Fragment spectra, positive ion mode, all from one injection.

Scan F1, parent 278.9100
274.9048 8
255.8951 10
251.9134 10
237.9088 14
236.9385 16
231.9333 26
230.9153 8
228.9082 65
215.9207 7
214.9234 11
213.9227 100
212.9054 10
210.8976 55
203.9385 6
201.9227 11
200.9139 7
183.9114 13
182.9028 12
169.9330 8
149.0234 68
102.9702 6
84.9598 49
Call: Likely inorganic or metal-containing ion. Retention time: 391 s.

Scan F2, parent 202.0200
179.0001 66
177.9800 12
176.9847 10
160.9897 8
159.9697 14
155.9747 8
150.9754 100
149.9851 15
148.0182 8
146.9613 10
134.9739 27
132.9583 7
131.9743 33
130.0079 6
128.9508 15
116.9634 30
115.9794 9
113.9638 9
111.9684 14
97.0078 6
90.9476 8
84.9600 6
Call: Likely inorganic or metal-containing ion. Retention time: 370 s.

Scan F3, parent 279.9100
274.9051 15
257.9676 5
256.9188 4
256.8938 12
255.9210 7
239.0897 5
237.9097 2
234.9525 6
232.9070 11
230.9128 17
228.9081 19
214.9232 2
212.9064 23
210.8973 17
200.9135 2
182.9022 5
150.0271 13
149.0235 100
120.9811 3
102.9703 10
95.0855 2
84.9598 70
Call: Likely inorganic or metal-containing ion. Retention time: 369 s.

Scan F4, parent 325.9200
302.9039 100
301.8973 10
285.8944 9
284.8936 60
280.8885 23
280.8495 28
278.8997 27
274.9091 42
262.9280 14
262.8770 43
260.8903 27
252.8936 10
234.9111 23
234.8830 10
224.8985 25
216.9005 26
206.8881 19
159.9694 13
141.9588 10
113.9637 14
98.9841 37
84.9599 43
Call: Likely inorganic or metal-containing ion. Retention time: 373 s.

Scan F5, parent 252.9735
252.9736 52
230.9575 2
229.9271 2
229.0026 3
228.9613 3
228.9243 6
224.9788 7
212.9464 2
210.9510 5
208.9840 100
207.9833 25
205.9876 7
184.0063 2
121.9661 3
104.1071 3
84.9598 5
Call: Likely inorganic or metal-containing ion. Retention time: 383 s.

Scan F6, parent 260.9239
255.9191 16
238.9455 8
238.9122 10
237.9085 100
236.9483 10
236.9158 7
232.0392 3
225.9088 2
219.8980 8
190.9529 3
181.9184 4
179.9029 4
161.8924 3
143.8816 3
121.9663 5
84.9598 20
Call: Likely inorganic or metal-containing ion. Retention time: 403 s.

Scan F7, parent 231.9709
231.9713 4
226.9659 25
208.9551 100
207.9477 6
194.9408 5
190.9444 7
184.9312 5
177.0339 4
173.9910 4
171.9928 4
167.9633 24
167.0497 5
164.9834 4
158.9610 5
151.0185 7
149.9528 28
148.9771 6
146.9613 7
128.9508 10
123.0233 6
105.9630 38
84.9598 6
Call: Likely inorganic or metal-containing ion. Retention time: 387 s.

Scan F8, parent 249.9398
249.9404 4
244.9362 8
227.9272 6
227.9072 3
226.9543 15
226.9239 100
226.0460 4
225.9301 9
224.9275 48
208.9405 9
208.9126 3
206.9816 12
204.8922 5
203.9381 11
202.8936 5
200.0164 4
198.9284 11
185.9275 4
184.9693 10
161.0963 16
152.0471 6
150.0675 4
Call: Likely inorganic or metal-containing ion. Retention time: 372 s.

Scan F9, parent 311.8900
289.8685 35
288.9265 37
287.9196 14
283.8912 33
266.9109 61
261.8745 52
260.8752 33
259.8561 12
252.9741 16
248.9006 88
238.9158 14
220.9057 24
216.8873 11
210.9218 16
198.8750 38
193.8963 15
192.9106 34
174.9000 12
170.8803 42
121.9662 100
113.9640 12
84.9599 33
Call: Likely inorganic or metal-containing ion. Retention time: 403 s.

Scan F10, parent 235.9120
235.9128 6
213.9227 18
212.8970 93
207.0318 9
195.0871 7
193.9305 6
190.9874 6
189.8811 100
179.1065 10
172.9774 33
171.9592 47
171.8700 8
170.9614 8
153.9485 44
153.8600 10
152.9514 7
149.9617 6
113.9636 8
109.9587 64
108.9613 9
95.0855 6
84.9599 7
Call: Likely inorganic or metal-containing ion. Retention time: 370 s.

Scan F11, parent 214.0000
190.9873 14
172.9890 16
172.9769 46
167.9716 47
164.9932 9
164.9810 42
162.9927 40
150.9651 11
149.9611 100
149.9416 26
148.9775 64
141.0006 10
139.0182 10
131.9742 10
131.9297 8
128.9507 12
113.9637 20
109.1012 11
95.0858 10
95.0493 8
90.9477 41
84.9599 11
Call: No annotation. Retention time: 399 s.

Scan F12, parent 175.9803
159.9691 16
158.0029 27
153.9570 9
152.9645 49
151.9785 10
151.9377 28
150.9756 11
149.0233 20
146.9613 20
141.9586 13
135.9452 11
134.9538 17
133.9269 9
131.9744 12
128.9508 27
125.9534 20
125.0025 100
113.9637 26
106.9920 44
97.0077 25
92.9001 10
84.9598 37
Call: Likely inorganic or metal-containing ion. Retention time: 369 s.

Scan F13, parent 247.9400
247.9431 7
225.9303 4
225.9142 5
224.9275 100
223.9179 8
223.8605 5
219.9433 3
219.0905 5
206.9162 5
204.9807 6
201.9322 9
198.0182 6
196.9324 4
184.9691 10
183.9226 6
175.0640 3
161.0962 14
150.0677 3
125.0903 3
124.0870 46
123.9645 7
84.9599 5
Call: Likely inorganic or metal-containing ion. Retention time: 388 s.

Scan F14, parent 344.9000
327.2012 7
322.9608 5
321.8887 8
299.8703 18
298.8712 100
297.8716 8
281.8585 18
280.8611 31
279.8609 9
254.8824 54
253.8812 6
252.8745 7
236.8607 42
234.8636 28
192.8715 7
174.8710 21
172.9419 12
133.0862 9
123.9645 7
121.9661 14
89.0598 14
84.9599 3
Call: Likely inorganic or metal-containing ion. Retention time: 368 s.

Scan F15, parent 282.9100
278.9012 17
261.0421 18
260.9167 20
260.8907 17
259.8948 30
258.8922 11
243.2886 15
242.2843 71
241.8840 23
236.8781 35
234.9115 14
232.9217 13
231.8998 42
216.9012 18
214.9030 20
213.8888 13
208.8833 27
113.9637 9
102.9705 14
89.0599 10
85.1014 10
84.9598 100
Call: Likely inorganic or metal-containing ion. Retention time: 367 s.

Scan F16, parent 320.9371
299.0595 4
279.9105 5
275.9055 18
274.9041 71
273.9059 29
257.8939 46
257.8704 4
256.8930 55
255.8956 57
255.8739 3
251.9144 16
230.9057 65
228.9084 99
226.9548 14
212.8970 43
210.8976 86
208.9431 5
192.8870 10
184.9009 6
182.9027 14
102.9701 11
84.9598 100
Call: Likely inorganic or metal-containing ion. Retention time: 389 s.

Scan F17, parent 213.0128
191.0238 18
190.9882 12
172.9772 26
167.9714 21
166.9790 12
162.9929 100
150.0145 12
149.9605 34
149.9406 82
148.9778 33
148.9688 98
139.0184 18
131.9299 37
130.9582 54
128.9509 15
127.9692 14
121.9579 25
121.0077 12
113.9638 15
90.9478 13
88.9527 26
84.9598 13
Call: Likely inorganic or metal-containing ion. Retention time: 379 s.

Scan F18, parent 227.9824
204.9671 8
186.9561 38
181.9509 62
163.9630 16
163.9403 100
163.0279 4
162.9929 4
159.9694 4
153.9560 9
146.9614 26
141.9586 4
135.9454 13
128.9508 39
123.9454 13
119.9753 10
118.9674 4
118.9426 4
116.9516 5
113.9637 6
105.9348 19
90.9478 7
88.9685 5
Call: Likely inorganic or metal-containing ion. Retention time: 382 s.

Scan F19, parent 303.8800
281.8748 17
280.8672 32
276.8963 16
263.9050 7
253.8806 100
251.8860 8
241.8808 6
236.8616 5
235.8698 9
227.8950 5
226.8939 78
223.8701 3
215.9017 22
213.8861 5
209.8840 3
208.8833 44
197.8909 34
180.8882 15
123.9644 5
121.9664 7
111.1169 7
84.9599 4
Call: Likely inorganic or metal-containing ion. Retention time: 404 s.

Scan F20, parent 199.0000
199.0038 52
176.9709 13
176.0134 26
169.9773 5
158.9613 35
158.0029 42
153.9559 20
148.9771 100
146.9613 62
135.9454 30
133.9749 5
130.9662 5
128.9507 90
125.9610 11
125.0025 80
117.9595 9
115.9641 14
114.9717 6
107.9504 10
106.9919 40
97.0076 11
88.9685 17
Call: Likely inorganic or metal-containing ion. Retention time: 369 s.

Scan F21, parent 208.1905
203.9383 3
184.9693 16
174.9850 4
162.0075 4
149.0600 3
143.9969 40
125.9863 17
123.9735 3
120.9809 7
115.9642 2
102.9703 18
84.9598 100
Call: Ion formula probably C10H26NO3+. The call may need more than this one scan. Much of the strong signal is not assigned to this ion. Retention time: 392 s.

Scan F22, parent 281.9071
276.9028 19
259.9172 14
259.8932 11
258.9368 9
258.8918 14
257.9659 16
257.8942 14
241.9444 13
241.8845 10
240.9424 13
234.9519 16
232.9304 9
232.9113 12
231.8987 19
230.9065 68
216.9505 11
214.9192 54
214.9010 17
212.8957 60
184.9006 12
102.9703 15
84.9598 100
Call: Likely inorganic or metal-containing ion. Retention time: 383 s.

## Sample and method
Instrument: Q Exactive
Run details: run type: blank
Title: ONR RatStudy
MassIVE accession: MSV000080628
